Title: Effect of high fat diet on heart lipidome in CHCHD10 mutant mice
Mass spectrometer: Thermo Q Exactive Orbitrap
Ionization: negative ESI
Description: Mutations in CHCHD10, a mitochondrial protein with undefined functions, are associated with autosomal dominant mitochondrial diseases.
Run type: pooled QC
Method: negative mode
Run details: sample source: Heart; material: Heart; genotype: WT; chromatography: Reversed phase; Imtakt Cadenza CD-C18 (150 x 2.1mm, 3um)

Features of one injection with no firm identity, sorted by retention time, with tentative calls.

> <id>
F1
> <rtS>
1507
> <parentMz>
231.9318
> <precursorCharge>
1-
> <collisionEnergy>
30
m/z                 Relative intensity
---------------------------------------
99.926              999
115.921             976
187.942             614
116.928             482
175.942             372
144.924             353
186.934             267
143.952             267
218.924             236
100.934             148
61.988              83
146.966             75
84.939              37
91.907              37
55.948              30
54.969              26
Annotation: Reads as inorganic or metal-containing ion.

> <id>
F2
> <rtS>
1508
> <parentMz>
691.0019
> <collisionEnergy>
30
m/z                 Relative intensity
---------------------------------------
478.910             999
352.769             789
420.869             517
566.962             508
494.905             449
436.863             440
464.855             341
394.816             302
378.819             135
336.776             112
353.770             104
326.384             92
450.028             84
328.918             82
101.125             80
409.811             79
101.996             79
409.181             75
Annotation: Reads as inorganic or metal-containing ion.

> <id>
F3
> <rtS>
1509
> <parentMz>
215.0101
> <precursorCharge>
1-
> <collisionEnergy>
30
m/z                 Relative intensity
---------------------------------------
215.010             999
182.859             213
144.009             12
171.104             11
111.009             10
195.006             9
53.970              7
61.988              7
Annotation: Reads as inorganic or metal-containing ion.

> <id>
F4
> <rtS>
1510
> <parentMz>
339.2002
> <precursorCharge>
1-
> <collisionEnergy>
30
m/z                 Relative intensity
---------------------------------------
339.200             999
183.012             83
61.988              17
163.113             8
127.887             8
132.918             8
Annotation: Ranked ion formulas (unconfirmed): C19H31O3S- (score 0.73, explains 55%). If C19H31O3S-: peaks explained: 183.012 C8H7O3S-, 163.113 C11H15O-. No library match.

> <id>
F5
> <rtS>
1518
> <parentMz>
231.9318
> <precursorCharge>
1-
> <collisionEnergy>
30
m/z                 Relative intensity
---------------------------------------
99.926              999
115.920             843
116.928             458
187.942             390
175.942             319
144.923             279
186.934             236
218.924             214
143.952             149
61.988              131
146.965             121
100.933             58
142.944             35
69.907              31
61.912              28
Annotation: Reads as inorganic or metal-containing ion.

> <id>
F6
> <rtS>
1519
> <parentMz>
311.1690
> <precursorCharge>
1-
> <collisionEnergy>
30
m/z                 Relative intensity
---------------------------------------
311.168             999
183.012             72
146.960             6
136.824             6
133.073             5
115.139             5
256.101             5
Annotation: Ranked ion formulas (unconfirmed): C17H27O3S- (score 0.28, explains 42%). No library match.

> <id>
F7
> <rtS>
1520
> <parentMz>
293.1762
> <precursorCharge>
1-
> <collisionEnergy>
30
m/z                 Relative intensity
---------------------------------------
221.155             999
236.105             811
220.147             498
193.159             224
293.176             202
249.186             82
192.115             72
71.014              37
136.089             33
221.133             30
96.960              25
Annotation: [M-H]- of C17H26O4; probably CC(C)(C)C1=CC(O)(CCC(=O)O)C=C(C(C)(C)C)C1=O or a near isomer. Likely class: Prenol lipids.
Ranked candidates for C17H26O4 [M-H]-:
- CC(C)(C)C1=CC(O)(CCC(=O)O)C=C(C(C)(C)C)C1=O 0.46
- something else 0.54
Peak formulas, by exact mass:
- 293.176 = precursor
- 249.186 = C16H25O2-
- 236.105 = C13H16O4-•
- 221.155 = C14H21O2-
- 220.147 = C14H20O2-•
- 193.159 = C13H21O-

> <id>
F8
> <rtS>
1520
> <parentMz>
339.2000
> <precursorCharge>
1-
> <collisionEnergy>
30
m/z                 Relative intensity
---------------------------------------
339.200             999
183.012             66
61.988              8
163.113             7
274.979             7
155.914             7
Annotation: Best ion formula, uncertain: C19H31O3S-.
Peak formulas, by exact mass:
- 339.200 = precursor
- 183.012 = C8H7O3S-
- 163.113 = C11H15O-

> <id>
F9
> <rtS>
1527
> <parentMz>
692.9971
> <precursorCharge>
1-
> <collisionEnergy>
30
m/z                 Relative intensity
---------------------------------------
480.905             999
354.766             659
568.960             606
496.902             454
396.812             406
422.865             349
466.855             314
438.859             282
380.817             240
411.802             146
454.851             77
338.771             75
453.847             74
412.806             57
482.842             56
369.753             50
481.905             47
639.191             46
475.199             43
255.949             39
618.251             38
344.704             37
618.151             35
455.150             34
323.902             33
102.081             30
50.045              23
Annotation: Reads as inorganic or metal-containing ion.

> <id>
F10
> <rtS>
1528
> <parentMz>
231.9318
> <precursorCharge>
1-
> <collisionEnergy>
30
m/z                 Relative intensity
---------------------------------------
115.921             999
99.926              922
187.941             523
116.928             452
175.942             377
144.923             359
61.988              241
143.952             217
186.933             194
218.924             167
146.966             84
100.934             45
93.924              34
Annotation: Reads as inorganic or metal-containing ion.

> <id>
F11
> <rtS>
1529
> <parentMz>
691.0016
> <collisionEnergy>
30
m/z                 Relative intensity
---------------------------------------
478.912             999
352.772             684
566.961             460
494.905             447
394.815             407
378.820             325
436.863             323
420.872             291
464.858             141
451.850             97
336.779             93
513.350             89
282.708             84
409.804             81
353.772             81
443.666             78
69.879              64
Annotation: Reads as inorganic or metal-containing ion.

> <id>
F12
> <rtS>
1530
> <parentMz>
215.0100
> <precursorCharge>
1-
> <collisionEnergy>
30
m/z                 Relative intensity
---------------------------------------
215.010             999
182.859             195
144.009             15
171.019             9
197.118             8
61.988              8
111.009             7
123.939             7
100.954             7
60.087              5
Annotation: Reads as inorganic or metal-containing ion.

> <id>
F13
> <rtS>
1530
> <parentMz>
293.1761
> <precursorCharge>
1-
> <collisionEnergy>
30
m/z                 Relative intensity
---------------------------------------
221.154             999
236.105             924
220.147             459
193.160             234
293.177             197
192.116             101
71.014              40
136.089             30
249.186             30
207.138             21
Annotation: [M-H]- of C17H26O4; probably CC(C)(C)C1=CC(O)(CCC(=O)O)C=C(C(C)(C)C)C1=O or a near isomer. Likely class: Prenol lipids.
Ranked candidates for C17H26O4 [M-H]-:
- CC(C)(C)C1=CC(O)(CCC(=O)O)C=C(C(C)(C)C)C1=O 0.46
- something else 0.54
Peak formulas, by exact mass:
- 293.177 = precursor
- 236.105 = C13H16O4-•
- 221.154 = C14H21O2-
- 220.147 = C14H20O2-•
- 193.160 = C13H21O-
- 192.116 = C12H16O2-•

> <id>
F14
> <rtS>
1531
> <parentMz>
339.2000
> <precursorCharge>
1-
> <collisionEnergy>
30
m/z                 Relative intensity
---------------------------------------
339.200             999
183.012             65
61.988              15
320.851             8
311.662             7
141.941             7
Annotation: Ranked ion formulas (unconfirmed): C19H31O3S- (score 0.67, explains 40%). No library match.

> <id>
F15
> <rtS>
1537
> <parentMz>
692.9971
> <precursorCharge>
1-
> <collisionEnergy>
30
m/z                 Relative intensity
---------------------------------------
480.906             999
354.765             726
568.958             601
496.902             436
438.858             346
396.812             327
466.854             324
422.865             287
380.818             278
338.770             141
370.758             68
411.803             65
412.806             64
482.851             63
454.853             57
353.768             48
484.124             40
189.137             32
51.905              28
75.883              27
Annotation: Reads as inorganic or metal-containing ion.

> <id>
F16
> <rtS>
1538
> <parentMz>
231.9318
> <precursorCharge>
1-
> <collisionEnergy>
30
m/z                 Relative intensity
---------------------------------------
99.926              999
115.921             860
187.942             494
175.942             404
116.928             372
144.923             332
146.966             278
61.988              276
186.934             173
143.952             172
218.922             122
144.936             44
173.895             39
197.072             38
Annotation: Reads as inorganic or metal-containing ion.
